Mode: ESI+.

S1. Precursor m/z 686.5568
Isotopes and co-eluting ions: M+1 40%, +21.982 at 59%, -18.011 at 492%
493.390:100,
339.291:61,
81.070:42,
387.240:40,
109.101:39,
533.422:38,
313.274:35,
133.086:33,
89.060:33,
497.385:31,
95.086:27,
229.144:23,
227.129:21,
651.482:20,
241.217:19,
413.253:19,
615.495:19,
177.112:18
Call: Fragments with one fitting formula: 133.086 C6H13O3+, 109.101 C8H13+, 95.086 C7H11+, 89.060 C4H9O2+, 81.070 C6H9+. Often a marker: 133.086 (polyethylene glycol unit), 89.060 (polyethylene glycol unit); isomers are possible. Observed at 3.6 min. Energy setting: 35.

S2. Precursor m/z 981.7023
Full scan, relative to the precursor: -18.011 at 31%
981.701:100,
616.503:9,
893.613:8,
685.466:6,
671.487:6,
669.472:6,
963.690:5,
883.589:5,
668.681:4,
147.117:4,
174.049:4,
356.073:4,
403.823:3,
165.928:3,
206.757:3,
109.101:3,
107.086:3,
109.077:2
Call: Mass differences fit H2O to 963.690. Fragments with one fitting formula: 147.117 C11H15+, 109.101 C8H13+, 109.077 C6H9N2+, 107.086 C8H11+. Observed at 3.7 min. Energy setting: 35.

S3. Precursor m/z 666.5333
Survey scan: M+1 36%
631.495:100 = C39H67O6+ (loss of H2O + NH3),
613.485:59 = C39H65O5+ (loss of 2 H2O + NH3),
603.464:49 = C37H63O6+ (loss of C2H9NO),
353.270:32 = C21H37O4+,
95.086:29 = C7H11+,
275.201:29 = C18H27O2+,
339.290:27 = C21H39O3+,
293.212:27 = C18H29O3+,
89.060:22,
311.259:22 = C19H35O3+,
109.101:22 = C8H13+,
337.274:22 = C21H37O3+,
81.070:21 = C6H9+,
107.086:19 = C8H11+,
367.249:19 = C21H35O5+,
531.406:17,
349.238:17 = C21H33O4+,
279.232:15 = C18H31O2+
Call: Tentative composition C39H72NO7+. Observed at 3.7 min. Energy setting: 35.

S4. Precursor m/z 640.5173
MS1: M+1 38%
505.391:100,
465.359:62 = C28H49O5+,
311.259:61 = C19H35O3+,
587.469:41 = C37H63O5+ (loss of 2 H2O + NH3),
109.101:24 = C8H13+,
81.070:23 = C6H9+,
95.086:22 = C7H11+,
605.476:21 = C37H65O6+ (loss of H2O + NH3),
93.070:18 = C7H9+,
121.101:17,
351.254:16 = C21H35O4+,
277.217:16 = C18H29O2+,
107.086:14 = C8H11+,
97.101:14 = C7H13+,
135.117:12,
313.275:12 = C19H37O3+,
89.060:11,
275.201:11 = C18H27O2+
Call: Tentative composition C37H70NO7+. (p = 0.63). Observed at 3.7 min. Energy setting: 35.

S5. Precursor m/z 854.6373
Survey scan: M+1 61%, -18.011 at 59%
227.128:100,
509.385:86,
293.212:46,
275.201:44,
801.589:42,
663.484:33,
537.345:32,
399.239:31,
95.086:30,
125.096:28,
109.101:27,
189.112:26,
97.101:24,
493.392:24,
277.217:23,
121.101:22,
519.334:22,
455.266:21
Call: Fragments with one fitting formula: 125.096 C8H13O+, 109.101 C8H13+, 97.101 C7H13+, 95.086 C7H11+. Observed at 3.7 min. Energy setting: 35.

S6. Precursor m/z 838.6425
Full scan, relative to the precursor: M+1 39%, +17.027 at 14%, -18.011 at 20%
615.500:100 = C39H67O5+,
227.128:95 = C12H19O4+,
785.595:92 = C48H81O8+ (loss of 2 H2O + NH3),
507.369:88 = C30H51O6+,
523.365:82 = C30H51O7+,
109.101:71 = C8H13+,
95.086:55 = C7H11+,
757.599:48 = C47H81O7+ (loss of CH7NO3),
121.101:45,
493.391:37 = C30H53O5+,
505.353:34 = C30H49O6+,
107.086:34 = C8H11+,
521.349:33 = C30H49O7+,
135.117:33,
509.386:32 = C30H53O6+,
125.096:31 = C8H13O+,
489.359:29 = C30H49O5+,
353.269:29 = C21H37O4+
Call: Tentative composition C48H88NO10+. (p = 0.75). Observed at 3.7 min. Energy setting: 35.

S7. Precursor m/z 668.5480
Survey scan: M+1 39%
615.500:100 = C39H67O5+ (loss of 2 H2O + NH3),
587.468:72 = C37H63O5+ (loss of C2H11NO2),
339.291:52 = C21H39O3+,
351.254:41 = C21H35O4+,
89.060:41,
133.086:36,
275.201:35 = C18H27O2+,
81.070:34 = C6H9+,
505.391:30,
605.479:29 = C37H65O6+ (loss of C2H9NO),
313.275:25 = C19H37O3+,
95.086:25 = C7H11+,
227.128:21 = C12H19O4+,
109.101:19 = C8H13+,
465.358:18 = C28H49O5+,
177.112:17,
277.217:16 = C18H29O2+,
311.259:14 = C19H35O3+
Call: Ion C39H74NO7+, likely [M+NH4]+ of C39H70O7; structure open. (p = 0.83). Observed at 3.7 min. Energy setting: 35.

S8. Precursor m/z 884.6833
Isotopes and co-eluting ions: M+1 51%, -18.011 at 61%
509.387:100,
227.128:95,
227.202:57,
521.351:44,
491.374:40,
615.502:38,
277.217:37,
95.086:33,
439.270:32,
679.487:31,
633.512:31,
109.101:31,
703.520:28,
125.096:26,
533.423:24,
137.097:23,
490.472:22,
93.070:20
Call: Fragments with one fitting formula: 137.097 C9H13O+, 125.096 C8H13O+, 109.101 C8H13+, 95.086 C7H11+, 93.070 C7H9+. Observed at 3.7 min. Energy setting: 35.

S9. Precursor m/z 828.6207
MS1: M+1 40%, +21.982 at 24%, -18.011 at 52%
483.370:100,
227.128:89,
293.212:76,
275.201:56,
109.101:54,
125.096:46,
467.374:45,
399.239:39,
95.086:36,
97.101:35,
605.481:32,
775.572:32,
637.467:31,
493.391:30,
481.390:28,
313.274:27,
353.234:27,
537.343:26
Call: Fragments with one fitting formula: 125.096 C8H13O+, 109.101 C8H13+, 97.101 C7H13+, 95.086 C7H11+. Observed at 3.7 min. Energy setting: 35.

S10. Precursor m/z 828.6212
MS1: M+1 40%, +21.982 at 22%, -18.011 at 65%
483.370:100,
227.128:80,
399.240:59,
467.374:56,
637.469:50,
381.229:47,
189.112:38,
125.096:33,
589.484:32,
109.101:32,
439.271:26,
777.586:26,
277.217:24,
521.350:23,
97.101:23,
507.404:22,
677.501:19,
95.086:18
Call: Fragments with one fitting formula: 125.096 C8H13O+, 109.101 C8H13+, 97.101 C7H13+, 95.086 C7H11+. Observed at 3.7 min. Energy setting: 35.

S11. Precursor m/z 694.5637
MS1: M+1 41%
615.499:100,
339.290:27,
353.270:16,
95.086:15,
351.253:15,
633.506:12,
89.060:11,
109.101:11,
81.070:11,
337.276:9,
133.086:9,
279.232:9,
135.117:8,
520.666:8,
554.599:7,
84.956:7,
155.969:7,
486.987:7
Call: Tentative formulas, best first: C41H76NO7+ 0.76. The first would be C41H75NO7 as [M+H]+. Under C41H76NO7+: fragment formulas: 615.499 C39H67O5+, 353.270 C21H37O4+, 351.253 C21H35O4+, 339.290 C21H39O3+, 279.232 C18H31O2+, 109.101 C8H13+, 95.086 C7H11+, 81.070 C6H9+. Observed at 3.7 min. Energy setting: 35.

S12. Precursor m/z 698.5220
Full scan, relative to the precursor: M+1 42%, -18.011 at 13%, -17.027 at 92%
505.395:100,
465.363:90,
227.130:61 = C15H17NO+•,
665.499:60,
311.261:51 = C22H33N+•,
339.293:48 = C24H37N+•,
109.102:48 = C8H13+,
89.060:39,
400.245:38 = C21H36O7+•,
133.087:38,
95.086:37 = C7H11+,
81.071:35 = C6H9+,
511.395:35,
495.402:31,
83.086:27 = C6H11+,
97.102:26 = C7H13+,
229.145:23,
493.392:22
Call: Tentative composition C39H72NO9+. A better scan would help confirm this. (p = 0.76). Observed at 3.7 min. Energy setting: 35.

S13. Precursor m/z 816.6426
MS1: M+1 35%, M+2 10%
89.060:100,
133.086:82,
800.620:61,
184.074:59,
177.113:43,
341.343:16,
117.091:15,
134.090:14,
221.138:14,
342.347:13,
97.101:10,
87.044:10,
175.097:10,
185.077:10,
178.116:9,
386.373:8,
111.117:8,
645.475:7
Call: Fragments with one fitting formula: 133.086 C6H13O3+, 117.091 C6H13O2+, 111.117 C8H15+, 97.101 C7H13+, 89.060 C4H9O2+, 87.044 C4H7O2+. Often a marker: 133.086 (polyethylene glycol unit), 89.060 (polyethylene glycol unit); isomers are possible. Observed at 3.7 min. Energy setting: 35.

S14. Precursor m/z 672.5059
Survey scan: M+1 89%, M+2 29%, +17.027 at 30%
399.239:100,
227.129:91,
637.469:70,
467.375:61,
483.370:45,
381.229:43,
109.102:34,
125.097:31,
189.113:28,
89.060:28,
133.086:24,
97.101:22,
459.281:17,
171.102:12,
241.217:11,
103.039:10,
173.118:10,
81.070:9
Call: Mass differences fit H2O + NH3 to 637.469. Fragments with one fitting formula: 173.118 C9H17O3+, 171.102 C9H15O3+, 133.086 C6H13O3+, 125.097 C8H13O+, 109.102 C8H13+, 103.039 C4H7O3+, 97.101 C7H13+, 89.060 C4H9O2+, 81.070 C6H9+. Often a marker: 133.086 (polyethylene glycol unit), 89.060 (polyethylene glycol unit); isomers are possible. Observed at 3.7 min. Energy setting: 35.

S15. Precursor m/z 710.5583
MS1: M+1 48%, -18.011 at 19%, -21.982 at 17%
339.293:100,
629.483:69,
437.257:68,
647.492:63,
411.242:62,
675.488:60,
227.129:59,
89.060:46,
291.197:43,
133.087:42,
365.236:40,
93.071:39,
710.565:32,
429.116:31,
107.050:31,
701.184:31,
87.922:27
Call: Tentative composition C41H76NO8+. A better scan would help confirm this. Observed at 3.7 min. Energy setting: 35.

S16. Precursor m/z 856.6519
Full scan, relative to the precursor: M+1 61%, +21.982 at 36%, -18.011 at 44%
227.128:100 = C12H19O4+,
509.385:97 = C30H53O6+,
399.239:90 = C21H35O7+,
663.484:78,
493.391:57 = C30H53O5+,
189.113:49 = C9H17O4+,
521.349:38,
533.422:35 = C33H57O5+,
703.515:35,
109.101:34 = C8H13+,
439.271:34 = C24H39O7+,
125.096:33 = C8H13O+,
277.217:32 = C18H29O2+,
97.101:30 = C7H13+,
491.375:30 = C30H51O5+,
615.499:24,
95.086:24 = C7H11+,
803.604:23 = C48H83O9+ (loss of 2 H2O + NH3)
Call: Tentative composition C48H90NO11+. Observed at 3.7 min. Energy setting: 35.

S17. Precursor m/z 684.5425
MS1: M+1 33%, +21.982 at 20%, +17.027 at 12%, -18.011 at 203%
339.291:100 = C21H39O3+,
631.493:58 = C39H67O6+ (loss of 2 H2O + NH3),
95.086:43 = C7H11+,
109.101:39 = C8H13+,
275.201:37 = C18H27O2+,
81.070:33 = C6H9+,
89.060:31,
649.509:31,
97.101:29 = C7H13+,
293.212:29 = C18H29O3+,
313.275:25 = C19H37O3+,
93.070:24 = C7H9+,
367.249:23 = C21H35O5+,
411.241:22,
121.101:22,
133.086:20,
229.144:20 = C12H21O4+,
125.096:19 = C8H13O+
Call: Tentative composition C39H74NO8+. This ion alone may not settle the call. (p = 0.74). Observed at 3.7 min. Energy setting: 35.

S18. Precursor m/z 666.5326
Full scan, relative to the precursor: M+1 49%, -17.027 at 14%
631.495:100 = C39H67O6+ (loss of H2O + NH3),
613.484:97 = C39H65O5+ (loss of 2 H2O + NH3),
531.406:56,
275.201:47 = C18H27O2+,
81.070:40 = C6H9+,
339.291:37 = C21H39O3+,
337.274:35 = C21H37O3+,
603.465:35 = C37H63O6+ (loss of C2H9NO),
491.375:32 = C30H51O5+,
227.128:28 = C12H19O4+,
109.101:27 = C8H13+,
95.086:26 = C7H11+,
293.212:25 = C18H29O3+,
367.250:24 = C21H35O5+,
89.060:22,
353.270:22 = C21H37O4+,
93.070:19 = C7H9+,
277.217:19 = C18H29O2+
Call: Tentative composition C39H72NO7+. Observed at 3.7 min. Energy setting: 35.

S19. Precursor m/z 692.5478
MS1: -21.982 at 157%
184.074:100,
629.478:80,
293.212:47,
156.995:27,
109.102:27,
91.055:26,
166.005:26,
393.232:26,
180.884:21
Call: Fragments with one fitting formula: 109.102 C8H13+, 91.055 C7H7+. Often a marker: 91.055 (benzyl or tropylium); isomers are possible. Observed at 3.7 min. Energy setting: 35.

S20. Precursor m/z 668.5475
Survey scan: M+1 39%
615.499:100 = C39H67O5+ (loss of 2 H2O + NH3),
587.468:70 = C37H63O5+ (loss of C2H11NO2),
89.060:64,
339.290:59 = C21H39O3+,
605.479:43 = C37H65O6+ (loss of C2H9NO),
133.086:41,
505.390:34,
275.201:33 = C18H27O2+,
95.086:30 = C7H11+,
313.274:30 = C19H37O3+,
465.358:25 = C28H49O5+,
493.390:24 = C30H53O5+,
351.254:23 = C21H35O4+,
311.258:20 = C19H35O3+,
81.070:20 = C6H9+,
349.238:20 = C21H33O4+,
479.375:19 = C29H51O5+,
177.113:19
Call: Ion C39H74NO7+, likely [M+NH4]+ of C39H70O7; structure open. (p = 0.84). Observed at 3.7 min. Energy setting: 35.

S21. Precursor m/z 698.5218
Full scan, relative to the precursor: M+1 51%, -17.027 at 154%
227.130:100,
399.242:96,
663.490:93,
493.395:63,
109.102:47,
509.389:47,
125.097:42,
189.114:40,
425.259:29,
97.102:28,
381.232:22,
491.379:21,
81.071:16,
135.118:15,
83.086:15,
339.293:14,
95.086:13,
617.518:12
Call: Tentative composition C39H72NO9+. Observed at 3.7 min. Energy setting: 35.

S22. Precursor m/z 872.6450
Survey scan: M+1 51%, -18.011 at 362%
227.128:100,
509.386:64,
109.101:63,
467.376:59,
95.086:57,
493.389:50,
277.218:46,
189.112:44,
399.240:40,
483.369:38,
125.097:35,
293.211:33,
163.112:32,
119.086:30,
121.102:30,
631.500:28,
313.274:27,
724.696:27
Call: Fragments with one fitting formula: 163.112 C11H15O+, 125.097 C8H13O+, 119.086 C9H11+, 109.101 C8H13+, 95.086 C7H11+. Observed at 3.7 min. Energy setting: 35.

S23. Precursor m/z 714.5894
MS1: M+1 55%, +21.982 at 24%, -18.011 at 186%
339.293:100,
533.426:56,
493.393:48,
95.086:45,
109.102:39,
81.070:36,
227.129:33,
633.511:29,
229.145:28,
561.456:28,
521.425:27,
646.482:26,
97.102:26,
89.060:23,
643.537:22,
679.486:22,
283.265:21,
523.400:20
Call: Fragments with one fitting formula: 97.102 C7H13+, 95.086 C7H11+, 89.060 C4H9O2+, 81.070 C6H9+. Often a marker: 89.060 (polyethylene glycol unit); isomers are possible. Observed at 3.8 min. Energy setting: 35.

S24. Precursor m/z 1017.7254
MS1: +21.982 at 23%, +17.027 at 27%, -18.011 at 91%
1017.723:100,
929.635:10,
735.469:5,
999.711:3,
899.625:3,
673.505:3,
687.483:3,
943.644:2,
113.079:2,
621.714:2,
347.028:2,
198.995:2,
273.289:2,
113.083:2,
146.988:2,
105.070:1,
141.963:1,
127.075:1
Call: Mass differences fit H2O to 999.711. Fragments with one fitting formula: 105.070 C8H9+. Observed at 3.8 min. Energy setting: 35.

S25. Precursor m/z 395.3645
72.081:100 = C4H10N+,
129.102:46 = C6H13N2O+,
89.060:21,
195.123:19,
395.364:18 = precursor,
196.127:13,
378.331:10,
377.355:9 = C24H45N2O+ (loss of H2O),
133.086:8,
71.086:7 = C5H11+,
134.089:6,
184.206:5 = C12H26N+,
90.063:5,
73.948:5,
139.010:5,
215.206:4,
83.916:4
Call: Tentative composition C24H47N2O2+. This spectrum alone may not be enough to confirm it. (p = 0.66). Observed at 3.8 min. Energy setting: 35.

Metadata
Sample origin: Homo sapiens
Mass spectrometer: Obitrap ID-X Tribrid
Material: tibial bone
Time: 2-10 days (fresh, pre-placement)
Clinical group: deceased body donor
Decomposition stage: Fresh
Method: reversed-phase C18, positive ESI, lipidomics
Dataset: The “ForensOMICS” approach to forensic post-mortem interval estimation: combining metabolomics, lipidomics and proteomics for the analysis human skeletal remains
